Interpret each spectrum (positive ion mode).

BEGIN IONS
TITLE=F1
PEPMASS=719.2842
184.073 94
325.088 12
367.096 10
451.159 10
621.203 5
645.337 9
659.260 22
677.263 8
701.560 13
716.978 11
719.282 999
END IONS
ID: Losses from the precursor: C2H4O2 to 659.260. Candidate ion formulas, none certain: C29H53O16P2+ (score 0.10, explains 82%). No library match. Retention time: 4.7 min.

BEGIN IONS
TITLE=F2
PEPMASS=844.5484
661.482 178
785.477 203 C43H71NaO9P+
826.589 13
841.842 5
844.550 999 C46H80NNaO9P+ precursor
END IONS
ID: Probably PC 38:6;O, C46H80NO9P, as [M+Na]+. (p = 0.79). Retention time: 4.5 min.

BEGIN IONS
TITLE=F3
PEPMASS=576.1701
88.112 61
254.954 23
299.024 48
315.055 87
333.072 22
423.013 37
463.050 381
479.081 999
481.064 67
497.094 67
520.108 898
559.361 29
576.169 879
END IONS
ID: Losses from the precursor: C4H8 to 520.108. Low-mass fragments fit 88.112 C5H14N+. Candidate ion formulas, none certain: C20H35NO16P+ (score 0.25, explains 83%); C25H31NNaO13+ (score 0.20, explains 80%). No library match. Retention time: 4.6 min.

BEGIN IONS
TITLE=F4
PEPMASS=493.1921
102.127 29
131.084 19 C10H11+
147.019 16 C5H8O3P+
147.115 21
159.079 67 C11H11O+
205.039 25
211.051 15 C10H12O3P+
223.051 279
241.062 41
279.115 28
287.022 34 C11H13O5P2+
305.033 24 C11H15O6P2+
335.176 34
363.162 17
381.065 15 C17H19O6P2+
419.117 13 C21H25O5P2+
437.127 32 C21H27O6P2+
493.191 999 C25H35O6P2+ precursor
END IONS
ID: Ion C25H35O6P2+, likely [M+H]+ of C25H34O6P2; structure open. Likely class: Benzene and substituted derivatives. (p = 0.80). Retention time: 4.6 min.
Structure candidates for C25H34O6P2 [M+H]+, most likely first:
- 0.23 CC(C)(C)c1ccccc1OP1OCC2(CO1)COP(Oc1ccccc1C(C)(C)C)OC2
- 0.13 CC(C)(C)c1ccc(OP2OCC3(COP(Oc4ccccc4)OC3)CO2)c(C(C)(C)C)c1 (in silico)
- 0.64 something else

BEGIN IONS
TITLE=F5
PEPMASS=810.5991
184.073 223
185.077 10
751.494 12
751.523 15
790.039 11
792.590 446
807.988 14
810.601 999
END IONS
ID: Losses from the precursor: H2O to 792.590. No confident formula. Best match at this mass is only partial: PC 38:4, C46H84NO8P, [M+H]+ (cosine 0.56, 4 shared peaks). Retention time: 5.1 min.

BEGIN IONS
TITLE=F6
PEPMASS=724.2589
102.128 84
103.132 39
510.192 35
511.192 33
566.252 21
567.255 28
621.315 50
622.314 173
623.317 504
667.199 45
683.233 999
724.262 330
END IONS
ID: Low-mass fragments fit 102.128 C6H16N+. Candidate ion formulas, none certain: C36H47KNO10S+ (score 0.12, explains 96%). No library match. Retention time: 4.8 min.

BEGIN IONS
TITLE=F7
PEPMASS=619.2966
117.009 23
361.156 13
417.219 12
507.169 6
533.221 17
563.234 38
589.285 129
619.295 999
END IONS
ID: Losses from the precursor: CH2O to 589.285, C4H8 to 563.234. No confident formula. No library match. Retention time: 4.4 min.

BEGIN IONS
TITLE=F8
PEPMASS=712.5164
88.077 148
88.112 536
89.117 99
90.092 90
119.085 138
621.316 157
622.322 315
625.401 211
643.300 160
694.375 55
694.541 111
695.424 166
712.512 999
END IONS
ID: Low-mass fragments fit 119.085 C9H11+, 90.092 C4H12NO+, 88.112 C5H14N+. No confident formula. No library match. Retention time: 4.7 min.

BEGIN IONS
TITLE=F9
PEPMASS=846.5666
662.487 6
663.499 133
787.490 221 C43H73NaO9P+
846.565 999 C46H82NNaO9P+ precursor
END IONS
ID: Ion C46H82NNaO9P+, likely [M+Na]+ of C46H82NO9P; structure open. (p = 0.82). Retention time: 5.0 min.

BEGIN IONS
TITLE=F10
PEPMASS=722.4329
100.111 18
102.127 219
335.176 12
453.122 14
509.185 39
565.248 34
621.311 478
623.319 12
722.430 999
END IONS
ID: Low-mass fragments fit 102.127 C6H16N+. Candidate ion formulas, none certain: C35H64NO14+ (score 0.16, explains 94%). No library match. Retention time: 4.7 min.

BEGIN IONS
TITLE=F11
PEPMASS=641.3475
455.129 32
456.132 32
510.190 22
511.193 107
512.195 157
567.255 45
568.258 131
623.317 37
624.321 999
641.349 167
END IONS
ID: Losses from the precursor: NH3 to 624.321. Candidate ion formulas, none certain: C41H45N4O3+ (score 0.14, explains 95%). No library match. Retention time: 4.7 min.

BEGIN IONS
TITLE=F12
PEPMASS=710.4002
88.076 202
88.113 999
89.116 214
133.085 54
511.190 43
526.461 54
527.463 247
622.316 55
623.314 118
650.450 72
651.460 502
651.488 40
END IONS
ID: Low-mass fragments fit 88.113 C5H14N+, 88.076 C4H10NO+. No confident formula. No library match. Retention time: 5.0 min.

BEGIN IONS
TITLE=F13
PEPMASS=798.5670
184.072 319 C5H15NO4P+
780.555 999 C44H79NO8P+
798.566 648 C44H81NO9P+ precursor
END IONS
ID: Ion C44H81NO9P+, likely [M+H]+ of C44H80NO9P; structure open. (p = 0.89). Retention time: 4.7 min.

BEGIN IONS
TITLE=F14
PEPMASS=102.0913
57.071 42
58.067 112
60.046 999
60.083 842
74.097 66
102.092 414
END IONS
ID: Ion formula probably C5H12NO+. Retention time: 5.0 min.

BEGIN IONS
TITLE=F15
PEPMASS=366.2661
88.076 209 C4H10NO+
88.112 999 C5H14N+
284.295 61
366.265 75 C21H36NO4+ precursor
END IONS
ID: Ion formula probably C21H36NO4+. This scan alone may not settle the call. (p = 0.82). Retention time: 5.1 min.

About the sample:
Species: Ovis aries
Material: plasma
Treatment: gestational BPA
Dose: high
Data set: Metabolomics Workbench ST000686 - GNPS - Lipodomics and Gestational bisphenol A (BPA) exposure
